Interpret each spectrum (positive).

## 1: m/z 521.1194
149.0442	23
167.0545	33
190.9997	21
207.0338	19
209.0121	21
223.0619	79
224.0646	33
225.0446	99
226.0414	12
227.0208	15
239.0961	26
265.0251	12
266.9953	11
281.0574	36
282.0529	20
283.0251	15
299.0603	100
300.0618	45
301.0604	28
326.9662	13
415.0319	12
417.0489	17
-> Reads as siloxane background ion. Confidence 0.95. Retention 9.5 min.

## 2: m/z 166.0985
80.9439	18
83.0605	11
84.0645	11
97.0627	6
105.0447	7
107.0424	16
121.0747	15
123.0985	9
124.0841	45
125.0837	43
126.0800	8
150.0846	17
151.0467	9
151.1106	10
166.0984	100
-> Composition C8H12N3O+; not identified further. This scan alone may not settle the call. Retention 9.3 min.

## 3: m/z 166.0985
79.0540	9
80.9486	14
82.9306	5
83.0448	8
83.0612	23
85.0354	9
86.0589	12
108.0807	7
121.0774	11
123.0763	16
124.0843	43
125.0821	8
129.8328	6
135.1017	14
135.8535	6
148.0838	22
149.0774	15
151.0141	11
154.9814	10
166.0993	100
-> Neutral losses: CH3NO to 121.0774. Low-mass fragments fit 108.0807 C7H10N+, 83.0612 C4H7N2+, 79.0540 C6H7+. No confident formula. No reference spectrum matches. Retention 9.5 min.

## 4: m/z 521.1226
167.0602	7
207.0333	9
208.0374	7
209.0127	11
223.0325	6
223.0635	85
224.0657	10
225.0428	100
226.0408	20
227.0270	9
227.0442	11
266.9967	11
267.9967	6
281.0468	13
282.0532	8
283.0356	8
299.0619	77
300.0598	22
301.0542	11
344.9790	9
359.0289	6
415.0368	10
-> Reads as siloxane background ion. Confidence 0.95. Retention 9.5 min.

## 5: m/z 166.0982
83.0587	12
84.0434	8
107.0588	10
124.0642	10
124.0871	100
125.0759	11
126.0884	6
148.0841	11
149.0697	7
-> Likely formula C8H11N3O ([M+H]+, ion C8H12N3O+). Confidence 0.81. Retention 9.3 min.
Fragment ions: 84.0434: C4H6NO+ loss of C4H6N2 | 107.0588: C6H7N2+ loss of C2H5NO | 124.0871: C6H10N3+ loss of C2H2O | 149.0697: C8H9N2O+ loss of NH3
Ranked candidates for C8H11N3O [M+H]+: N-(2,4-diaminophenyl)acetamide, CC(=O)Nc1ccc(N)cc1N: 0.06 | CC(=O)Nc1ccc(C)c(N)n1 (in silico): 0.05 | CC(=O)Nc1nc(N)ccc1C (in silico): 0.04 | CC(=O)Nc1cc(C)cc(N)n1 (in silico): 0.04 | other: 0.81

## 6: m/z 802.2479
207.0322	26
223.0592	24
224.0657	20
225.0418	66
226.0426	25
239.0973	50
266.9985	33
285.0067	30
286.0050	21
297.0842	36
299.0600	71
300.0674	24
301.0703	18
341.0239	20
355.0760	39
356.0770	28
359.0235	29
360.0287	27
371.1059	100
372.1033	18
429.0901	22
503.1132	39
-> Reads as siloxane background ion. This scan alone may not settle the call. Confidence 0.93. Retention 9.4 min.

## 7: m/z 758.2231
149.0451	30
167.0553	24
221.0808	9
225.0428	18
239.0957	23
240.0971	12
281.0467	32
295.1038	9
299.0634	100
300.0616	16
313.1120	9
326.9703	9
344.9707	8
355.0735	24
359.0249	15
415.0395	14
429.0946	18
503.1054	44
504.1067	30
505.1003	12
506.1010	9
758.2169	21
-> Reads as siloxane background ion. Confidence 0.95. Retention 9.1 min.

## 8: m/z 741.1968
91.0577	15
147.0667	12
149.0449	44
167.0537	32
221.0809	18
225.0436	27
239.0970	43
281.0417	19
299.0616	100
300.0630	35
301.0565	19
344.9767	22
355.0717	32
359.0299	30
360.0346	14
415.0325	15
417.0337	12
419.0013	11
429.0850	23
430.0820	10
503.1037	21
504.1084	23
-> Reads as siloxane background ion. Confidence 0.95. Retention 9.2 min.

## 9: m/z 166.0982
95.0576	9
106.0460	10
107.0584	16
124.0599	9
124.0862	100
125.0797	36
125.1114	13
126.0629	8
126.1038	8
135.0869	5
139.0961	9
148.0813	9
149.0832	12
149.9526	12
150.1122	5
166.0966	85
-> Likely formula C8H11N3O ([M+H]+, ion C8H12N3O+). This scan alone may not settle the call. Confidence 0.80. Retention 9.4 min.
Fragment ions: 124.0862: C6H10N3+ loss of C2H2O | 166.0966: C8H12N3O+ (precursor)
Ranked candidates for C8H11N3O [M+H]+: N-(2,5-dimethylpyrimidin-4-yl)acetamide, CC(=O)Nc1nc(C)ncc1C (in silico): 0.07 | CC(=O)Nc1cnc(C)nc1C (in silico): 0.03 | CC(=O)Nc1nc(C)cnc1C (in silico): 0.03 | other: 0.87

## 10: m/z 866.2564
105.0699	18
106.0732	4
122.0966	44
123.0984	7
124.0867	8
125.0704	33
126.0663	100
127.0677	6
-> Low-mass fragments fit 122.0966 C8H12N+, 105.0699 C8H9+. No confident formula. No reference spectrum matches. Retention 9.3 min.

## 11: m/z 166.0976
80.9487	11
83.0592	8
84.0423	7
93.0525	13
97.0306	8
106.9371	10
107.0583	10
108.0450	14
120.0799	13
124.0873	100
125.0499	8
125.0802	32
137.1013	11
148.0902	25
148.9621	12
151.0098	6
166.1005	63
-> Neutral losses: C2H2O to 124.0873. Low-mass fragments fit 120.0799 C8H10N+, 108.0450 C6H6NO+. No confident formula. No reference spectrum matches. Retention 9.4 min.

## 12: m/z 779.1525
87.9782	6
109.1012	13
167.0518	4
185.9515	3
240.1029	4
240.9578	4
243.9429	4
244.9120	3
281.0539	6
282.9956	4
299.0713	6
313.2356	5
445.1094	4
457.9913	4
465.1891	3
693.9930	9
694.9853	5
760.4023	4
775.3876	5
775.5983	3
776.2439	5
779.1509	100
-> Low-mass fragments fit 109.1012 C8H13+. No confident formula. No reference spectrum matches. Retention 9.3 min.

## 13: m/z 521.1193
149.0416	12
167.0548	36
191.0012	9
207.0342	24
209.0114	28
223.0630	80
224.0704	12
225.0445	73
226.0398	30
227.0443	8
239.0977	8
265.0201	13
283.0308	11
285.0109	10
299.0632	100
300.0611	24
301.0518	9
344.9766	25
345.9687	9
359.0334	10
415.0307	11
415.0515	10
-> Reads as siloxane background ion. Confidence 0.95. Retention 9.5 min.

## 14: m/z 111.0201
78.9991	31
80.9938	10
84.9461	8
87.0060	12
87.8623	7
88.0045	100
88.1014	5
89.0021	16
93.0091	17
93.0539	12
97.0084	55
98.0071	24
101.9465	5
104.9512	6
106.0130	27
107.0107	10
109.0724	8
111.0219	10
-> Composition C2H8O3P+; not identified further. This scan alone may not settle the call. Some main peaks are unassigned, so the spectrum may be mixed. Retention 9.2 min.

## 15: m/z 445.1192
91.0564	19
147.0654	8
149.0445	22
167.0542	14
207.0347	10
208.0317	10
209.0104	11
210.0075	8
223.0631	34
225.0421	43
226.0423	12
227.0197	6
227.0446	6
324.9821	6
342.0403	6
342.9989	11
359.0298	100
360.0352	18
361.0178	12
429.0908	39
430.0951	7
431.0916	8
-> Reads as siloxane background ion. Confidence 0.95. Retention 9.6 min.

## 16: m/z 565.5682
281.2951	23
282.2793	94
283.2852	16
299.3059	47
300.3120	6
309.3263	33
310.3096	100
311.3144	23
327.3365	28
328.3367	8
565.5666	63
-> Likely N-[2-(hexadecanoylamino)ethyl]octadecanamide, CCCCCCCCCCCCCCCCCC(=O)NCCNC(=O)CCCCCCCCCCCCCCC or a close isomer (C36H72N2O2, [M+H]+). Confidence 0.73. Retention 9.6 min.
Fragment ions: 281.2951: C18H37N2+ | 282.2793: C18H36NO+ | 299.3059: C18H39N2O+ | 309.3263: C20H41N2+ | 310.3096: C20H40NO+ | 327.3365: C20H43N2O+ | 565.5666: C36H73N2O2+ (precursor)
Ranked candidates for C36H72N2O2 [M+H]+: N-[2-(hexadecanoylamino)ethyl]octadecanamide, CCCCCCCCCCCCCCCCCC(=O)NCCNC(=O)CCCCCCCCCCCCCCC: 0.73 | other: 0.27

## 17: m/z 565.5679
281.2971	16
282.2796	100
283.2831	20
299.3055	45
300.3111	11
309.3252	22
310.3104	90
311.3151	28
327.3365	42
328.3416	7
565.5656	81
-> Likely N-[2-(hexadecanoylamino)ethyl]octadecanamide, CCCCCCCCCCCCCCCCCC(=O)NCCNC(=O)CCCCCCCCCCCCCCC or a close isomer (C36H72N2O2, [M+H]+). Class: Fatty Acyls. Confidence 0.73. Retention 9.6 min.
Fragment ions: 282.2796: C18H36NO+ | 299.3055: C18H39N2O+ | 309.3252: C20H41N2+ | 310.3104: C20H40NO+ | 327.3365: C20H43N2O+ | 565.5656: C36H73N2O2+ (precursor)
Ranked candidates for C36H72N2O2 [M+H]+: N-[2-(hexadecanoylamino)ethyl]octadecanamide, CCCCCCCCCCCCCCCCCC(=O)NCCNC(=O)CCCCCCCCCCCCCCC: 0.73 | other: 0.27

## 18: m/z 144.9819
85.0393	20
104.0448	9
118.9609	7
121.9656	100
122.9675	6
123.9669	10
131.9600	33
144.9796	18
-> Ion formula probably C2H7ClO3P+. This scan alone may not settle the call. Some main peaks are unassigned, so the spectrum may be mixed. Retention 9.5 min.

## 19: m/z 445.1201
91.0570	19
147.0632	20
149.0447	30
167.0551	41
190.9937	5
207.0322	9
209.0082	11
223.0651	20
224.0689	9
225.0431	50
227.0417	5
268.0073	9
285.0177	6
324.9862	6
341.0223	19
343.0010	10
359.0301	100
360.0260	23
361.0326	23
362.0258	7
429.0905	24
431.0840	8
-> Reads as siloxane background ion. Confidence 0.95. Retention 9.6 min.

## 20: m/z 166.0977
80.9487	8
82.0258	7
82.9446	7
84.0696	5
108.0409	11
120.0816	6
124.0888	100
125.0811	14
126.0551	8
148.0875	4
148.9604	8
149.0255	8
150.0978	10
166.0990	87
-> Low-mass fragments fit 120.0816 C8H10N+. Candidate ion formulas, none certain: C8H12N3O+ 0.49. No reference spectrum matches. Retention 9.1 min.

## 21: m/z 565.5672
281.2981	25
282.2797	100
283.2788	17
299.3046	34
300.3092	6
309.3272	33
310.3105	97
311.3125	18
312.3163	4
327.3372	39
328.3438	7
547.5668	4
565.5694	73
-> Likely N-[2-(hexadecanoylamino)ethyl]octadecanamide, CCCCCCCCCCCCCCCCCC(=O)NCCNC(=O)CCCCCCCCCCCCCCC or a close isomer (C36H72N2O2, [M+H]+). Confidence 0.72. Retention 9.5 min.
Fragment ions: 282.2797: C18H36NO+ | 299.3046: C18H39N2O+ | 309.3272: C20H41N2+ | 310.3105: C20H40NO+ | 327.3372: C20H43N2O+ | 565.5694: C36H73N2O2+ (precursor)
Ranked candidates for C36H72N2O2 [M+H]+: N-[2-(hexadecanoylamino)ethyl]octadecanamide, CCCCCCCCCCCCCCCCCC(=O)NCCNC(=O)CCCCCCCCCCCCCCC: 0.72 | other: 0.28

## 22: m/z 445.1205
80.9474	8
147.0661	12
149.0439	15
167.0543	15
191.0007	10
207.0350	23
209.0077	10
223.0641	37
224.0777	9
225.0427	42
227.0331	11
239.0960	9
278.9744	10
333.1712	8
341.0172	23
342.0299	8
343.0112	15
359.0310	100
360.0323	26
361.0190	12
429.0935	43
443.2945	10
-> Ion formula probably C20H26KN2O5S+. This scan alone may not settle the call. Retention 9.5 min.

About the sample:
Source given for the study: Homo sapiens
Mass spectrometer: maXis
Preparation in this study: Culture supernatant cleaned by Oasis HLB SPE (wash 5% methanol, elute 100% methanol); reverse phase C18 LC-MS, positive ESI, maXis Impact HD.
Medium: tryptic soy broth
Extract: SPE, 100% methanol elution
Material: culture supernatant
Strain: Enterococcus faecium ERV165
Method: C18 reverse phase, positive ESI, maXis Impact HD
Setting: anaerobic
Dataset: HMP cultures full set
